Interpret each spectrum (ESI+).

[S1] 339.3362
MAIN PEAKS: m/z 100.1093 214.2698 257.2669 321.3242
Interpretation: Tentative composition C21H43N2O+. Some main peaks are unassigned, so the spectrum may be mixed. RT 11.2 min.

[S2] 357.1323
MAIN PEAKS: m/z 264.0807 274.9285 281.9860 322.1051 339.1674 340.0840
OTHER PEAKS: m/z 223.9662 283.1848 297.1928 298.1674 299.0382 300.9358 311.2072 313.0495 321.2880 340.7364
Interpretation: Composition C12H25N2O8S+; not identified further. A better scan would help confirm this. Some main peaks are unassigned, so the spectrum may be mixed. RT 3.3 min.

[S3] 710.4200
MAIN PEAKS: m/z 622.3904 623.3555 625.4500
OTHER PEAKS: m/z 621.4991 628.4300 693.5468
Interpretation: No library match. Formula candidates: C34H65NO12P+ 0.12. RT 12.4 min.

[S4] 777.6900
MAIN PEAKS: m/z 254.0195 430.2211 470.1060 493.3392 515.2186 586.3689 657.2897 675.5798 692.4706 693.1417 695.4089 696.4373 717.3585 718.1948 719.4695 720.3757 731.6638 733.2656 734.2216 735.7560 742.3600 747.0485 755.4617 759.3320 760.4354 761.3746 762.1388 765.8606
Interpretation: Tentative composition C47H94NaO6+. A better scan would help confirm this. Some main peaks are unassigned, so the spectrum may be mixed. RT 3.3 min.

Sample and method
Source: Homo sapiens
Instrument: LTQ Velos ETD
Run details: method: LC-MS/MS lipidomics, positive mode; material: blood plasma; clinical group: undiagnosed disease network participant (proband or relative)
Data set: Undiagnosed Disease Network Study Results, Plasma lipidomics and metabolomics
